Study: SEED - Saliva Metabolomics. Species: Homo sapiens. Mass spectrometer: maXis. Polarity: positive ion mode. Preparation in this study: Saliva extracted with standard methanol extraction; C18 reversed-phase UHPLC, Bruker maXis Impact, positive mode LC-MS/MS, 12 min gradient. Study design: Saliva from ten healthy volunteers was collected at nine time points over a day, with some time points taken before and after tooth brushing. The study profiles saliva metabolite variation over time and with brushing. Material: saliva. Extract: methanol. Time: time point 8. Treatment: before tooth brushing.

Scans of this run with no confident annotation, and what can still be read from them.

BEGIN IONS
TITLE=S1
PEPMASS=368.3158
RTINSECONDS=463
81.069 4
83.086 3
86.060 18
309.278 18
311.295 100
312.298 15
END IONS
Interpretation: Tentative composition C22H42NO3+. Estimated probability 0.82.
Fragment ions: 311.295 = C20H39O2+ (loss of C2H3NO) | 309.278 = C20H37O2+ (loss of C2H5NO) | 86.060 = C4H8NO+

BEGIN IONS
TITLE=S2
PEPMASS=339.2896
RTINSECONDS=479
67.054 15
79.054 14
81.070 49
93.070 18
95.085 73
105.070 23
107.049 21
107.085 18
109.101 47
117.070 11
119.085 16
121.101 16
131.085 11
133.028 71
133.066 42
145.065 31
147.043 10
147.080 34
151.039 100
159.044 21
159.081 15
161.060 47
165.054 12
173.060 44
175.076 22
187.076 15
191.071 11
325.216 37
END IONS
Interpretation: Tentative composition C21H39O3+.

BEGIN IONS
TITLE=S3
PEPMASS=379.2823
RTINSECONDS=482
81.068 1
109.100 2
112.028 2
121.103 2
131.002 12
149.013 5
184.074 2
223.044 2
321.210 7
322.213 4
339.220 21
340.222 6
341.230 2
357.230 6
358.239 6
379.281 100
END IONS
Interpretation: Ion formula C21H40NaO4+; adduct and structure open. This ion alone may not settle the call.

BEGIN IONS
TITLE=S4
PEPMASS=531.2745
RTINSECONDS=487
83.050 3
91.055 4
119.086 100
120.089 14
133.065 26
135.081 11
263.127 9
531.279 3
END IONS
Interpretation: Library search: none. No confident formula. Low-mass fragments fit 135.081 C9H11O+, 119.086 C9H11+.

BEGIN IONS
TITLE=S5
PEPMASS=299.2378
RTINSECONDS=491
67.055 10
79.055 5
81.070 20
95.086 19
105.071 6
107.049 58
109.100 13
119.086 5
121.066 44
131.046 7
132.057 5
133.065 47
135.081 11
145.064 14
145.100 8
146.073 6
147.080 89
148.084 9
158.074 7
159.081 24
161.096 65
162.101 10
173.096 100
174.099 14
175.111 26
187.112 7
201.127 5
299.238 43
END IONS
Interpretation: Ion C21H31O+, likely [M+H]+ of C21H30O; structure open. Estimated probability 0.87.
Fragment ions: 201.127 = C14H17O+ (loss of C7H14) | 187.112 = C13H15O+ (loss of C8H16) | 175.111 = C12H15O+ (loss of C9H16) | 173.096 = C12H13O+ (loss of C9H18) | 161.096 = C11H13O+ (loss of C10H18) | 159.081 = C11H11O+ (loss of C10H20) | 147.080 = C10H11O+ (loss of C11H20) | 145.064 = C10H9O+ (loss of C11H22) | 135.081 = C9H11O+ (loss of C12H20) | 133.065 = C9H9O+ (loss of C12H22) | 119.086 = C9H11+ (loss of C12H20O) | 109.100 = C8H13+ (loss of C13H18O) | 107.049 = C7H7O+ (loss of C14H24) | 95.086 = C7H11+ | 81.070 = C6H9+ | 79.055 = C6H7+ | 67.055 = C5H7+
Candidates for C21H30O [M+H]+, with the chance of each: CC1(C)CCCC2(C)C1CCC1(C)c3ccc(O)cc3CC12 4% | CCC1CCC2C3C(C)Cc4cc(O)ccc4C3CCC12C 3% | CC(C)=CCCC(C)=CCCC1(C)CCc2ccccc2O1 3% | something else 90%

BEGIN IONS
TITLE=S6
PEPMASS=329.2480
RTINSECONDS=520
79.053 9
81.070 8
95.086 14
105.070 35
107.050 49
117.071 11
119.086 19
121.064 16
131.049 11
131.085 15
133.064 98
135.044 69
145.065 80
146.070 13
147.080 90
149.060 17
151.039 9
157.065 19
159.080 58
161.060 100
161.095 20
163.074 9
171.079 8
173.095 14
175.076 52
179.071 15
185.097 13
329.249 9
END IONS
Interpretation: Tentatively Ginkgolic acid, CCCCCCC=CCCCCCCCc1cccc(O)c1C(=O)O or a related isomer (C22H34O3, [M+H-H2O]+). Estimated probability 0.53.
Fragment ions: 329.249 = precursor | 175.076 = C11H11O2+ (loss of C11H22) | 173.095 = C12H13O+ (loss of C10H20O) | 171.079 = C12H11O+ (loss of C10H22O) | 161.095 = C11H13O+ (loss of C11H20O) | 161.060 = C10H9O2+ (loss of C12H24) | 159.080 = C11H11O+ (loss of C11H22O) | 157.065 = C11H9O+ (loss of C11H24O) | 149.060 = C9H9O2+ (loss of C13H24) | 147.080 = C10H11O+ (loss of C12H22O) | 145.065 = C10H9O+ (loss of C12H24O) | 135.044 = C8H7O2+ (loss of C14H26) | 133.064 = C9H9O+ (loss of C13H24O) | 131.085 = C10H11+ (loss of C12H22O2) | 131.049 = C9H7O+ (loss of C13H26O) | 121.064 = C8H9O+ | 119.086 = C9H11+ | 107.050 = C7H7O+ | 105.070 = C8H9+ | 95.086 = C7H11+ | 81.070 = C6H9+ | 79.053 = C6H7+
Candidates for C22H34O3 [M+H-H2O]+, with the chance of each: Ginkgolic acid, CCCCCCC=CCCCCCCCc1cccc(O)c1C(=O)O 53% | 3,4-Dihydro-8-hydroxy-3-tridecyl-1H-2-benzopyran-1-one, CCCCCCCCCCCCCC1Cc2cccc(O)c2C(=O)O1 4% | something else 43%

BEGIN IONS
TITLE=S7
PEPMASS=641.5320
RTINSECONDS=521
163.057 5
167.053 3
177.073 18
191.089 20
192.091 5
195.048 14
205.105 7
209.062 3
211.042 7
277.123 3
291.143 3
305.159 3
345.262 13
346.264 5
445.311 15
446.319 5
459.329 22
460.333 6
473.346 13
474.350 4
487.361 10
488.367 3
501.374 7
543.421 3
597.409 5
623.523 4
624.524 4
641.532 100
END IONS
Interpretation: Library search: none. No confident formula. Mass differences fit H2O to 623.523.

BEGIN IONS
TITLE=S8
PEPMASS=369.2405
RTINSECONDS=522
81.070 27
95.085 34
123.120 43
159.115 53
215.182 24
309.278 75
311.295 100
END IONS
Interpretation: Ion formula C22H34NaO3+; adduct and structure open. This ion alone may not settle the call.

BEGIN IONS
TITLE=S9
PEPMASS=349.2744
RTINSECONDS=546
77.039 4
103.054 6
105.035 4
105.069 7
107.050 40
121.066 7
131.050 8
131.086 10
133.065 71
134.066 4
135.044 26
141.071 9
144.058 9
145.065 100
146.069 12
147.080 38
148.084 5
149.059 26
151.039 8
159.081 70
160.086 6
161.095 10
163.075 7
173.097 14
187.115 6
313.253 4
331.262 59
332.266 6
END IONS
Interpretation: Likely Anacardic acid, CCCCCCCCCCCCCCCc1cccc(O)c1C(=O)O or a close isomer (C22H36O3, [M+H]+). Estimated probability 0.82.
Fragment ions: 331.262 = C22H35O2+ (loss of H2O) | 313.253 = C22H33O+ (loss of 2 H2O) | 173.097 = C12H13O+ (loss of C10H24O2) | 163.075 = C10H11O2+ (loss of C12H26O) | 161.095 = C11H13O+ (loss of C11H24O2) | 159.081 = C11H11O+ (loss of C11H26O2) | 151.039 = C8H7O3+ (loss of C14H30) | 149.059 = C9H9O2+ | 147.080 = C10H11O+ | 145.065 = C10H9O+ | 141.071 = C11H9+ | 135.044 = C8H7O2+ | 133.065 = C9H9O+ | 131.086 = C10H11+ | 131.050 = C9H7O+ | 107.050 = C7H7O+ | 103.054 = C8H7+ | 77.039 = C6H5+
Candidates for C22H36O3 [M+H]+, with the chance of each: Anacardic acid, CCCCCCCCCCCCCCCc1cccc(O)c1C(=O)O 82% | something else 18%

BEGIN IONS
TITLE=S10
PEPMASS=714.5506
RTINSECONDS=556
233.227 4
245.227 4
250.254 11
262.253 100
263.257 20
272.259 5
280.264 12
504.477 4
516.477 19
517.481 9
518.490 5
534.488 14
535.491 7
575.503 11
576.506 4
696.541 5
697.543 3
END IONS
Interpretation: A weak lead: HexCer 34:2;O3, C40H75NO9, [M+H]+. Estimated probability 0.53.
Fragment ions: 696.541 = C40H74NO8+ (loss of H2O) | 575.503 = C37H67O4+ (loss of C3H9NO5) | 534.488 = C34H64NO3+ (loss of C6H12O6) | 518.490 = C34H64NO2+ (loss of C6H12O7) | 516.477 = C34H62NO2+ (loss of C6H14O7) | 504.477 = C33H62NO2+ | 280.264 = C18H34NO+ | 272.259 = C16H34NO2+ | 262.253 = C18H32N+ | 250.254 = C17H32N+ | 233.227 = C17H29+

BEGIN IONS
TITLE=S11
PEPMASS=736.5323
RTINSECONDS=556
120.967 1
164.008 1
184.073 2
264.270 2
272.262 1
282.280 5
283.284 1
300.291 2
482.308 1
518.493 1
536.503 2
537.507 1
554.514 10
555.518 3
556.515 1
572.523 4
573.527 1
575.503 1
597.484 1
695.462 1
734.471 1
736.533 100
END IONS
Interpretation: A weak lead: PC O-34:6, C42H74NO7P, [M+H]+. This scan alone may not settle the call. Estimated probability 0.60.
Fragment ions: 736.533 = precursor | 575.503 = C37H67O4+ (loss of C5H8NO3P) | 554.514 = C34H68NO4+ (loss of C8H7O3P) | 536.503 = C34H66NO3+ | 518.493 = C34H64NO2+ | 300.291 = C18H38NO2+ | 282.280 = C18H36NO+ | 264.270 = C18H34N+ | 184.073 = C5H15NO4P+

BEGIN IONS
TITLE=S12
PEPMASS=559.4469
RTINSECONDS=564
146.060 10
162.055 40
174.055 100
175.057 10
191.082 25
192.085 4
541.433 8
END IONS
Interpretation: Ion C34H59N2O4+, likely [M+H]+ of C34H58N2O4; structure open. Estimated probability 0.77.
Fragment ions: 541.433 = C34H57N2O3+ (loss of H2O) | 191.082 = C10H11N2O2+ | 174.055 = C10H8NO2+ | 162.055 = C9H8NO2+ | 146.060 = C9H8NO+
Candidates for C34H58N2O4 [M+H]+, with the chance of each: CCCCCCCCCCCCCCCCCCCCCCCC(=O)NCCC1(O)C(=O)Nc2ccc(O)cc21 (in silico) 17% | something else 83%

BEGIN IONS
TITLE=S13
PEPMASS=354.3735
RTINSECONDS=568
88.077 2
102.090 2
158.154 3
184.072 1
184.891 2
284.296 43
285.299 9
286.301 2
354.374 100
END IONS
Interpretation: Ion C23H48NO+, likely [M+H]+ of C23H47NO; structure open. Estimated probability 0.99.
Fragment ions: 354.374 = precursor | 284.296 = C18H38NO+ (loss of C5H10) | 158.154 = C9H20NO+ (loss of C14H28) | 88.077 = C4H10NO+
Candidates for C23H47NO [M+H]+, with the chance of each: amylamine-C18:0, CCCCCCCCCCCCCCCCCC(=O)NCCCCC 30% | N-(3-methylbutyl)octadecanamide, CCCCCCCCCCCCCCCCCC(=O)NCCC(C)C 14% | CCCCCNC(=O)CCCCCCCCCCCCCCC(C)C (in silico) 5% | CCCCCCCCCCCCCCCCCC(=O)NCC(C)CC (in silico) 4% | something else 47%

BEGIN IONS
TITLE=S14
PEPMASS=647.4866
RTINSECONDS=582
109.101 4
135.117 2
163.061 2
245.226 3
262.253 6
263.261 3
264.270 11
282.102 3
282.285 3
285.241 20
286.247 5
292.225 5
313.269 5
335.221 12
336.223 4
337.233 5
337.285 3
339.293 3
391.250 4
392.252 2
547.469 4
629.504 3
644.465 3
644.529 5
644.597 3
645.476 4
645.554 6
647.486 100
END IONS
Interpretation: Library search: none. No confident formula. Low-mass fragments fit 135.117 C10H15+, 109.101 C8H13+.

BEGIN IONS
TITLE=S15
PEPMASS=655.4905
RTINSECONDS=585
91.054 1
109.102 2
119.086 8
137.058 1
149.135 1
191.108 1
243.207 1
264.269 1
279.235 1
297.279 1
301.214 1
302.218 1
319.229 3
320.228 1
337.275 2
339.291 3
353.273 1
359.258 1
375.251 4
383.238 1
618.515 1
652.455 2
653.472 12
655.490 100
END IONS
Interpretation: Tentative composition C39H68NaO6+. Estimated probability 0.52.
Fragment ions: 655.490 = precursor | 383.238 = C19H36NaO6+ | 359.258 = C23H35O3+ | 339.291 = C21H39O3+ | 337.275 = C21H37O3+ | 319.229 = C20H31O3+ | 297.279 = C19H37O2+ | 191.108 = C12H15O2+ | 137.058 = C6H10NaO2+ | 119.086 = C9H11+ | 109.102 = C8H13+ | 91.054 = C7H7+
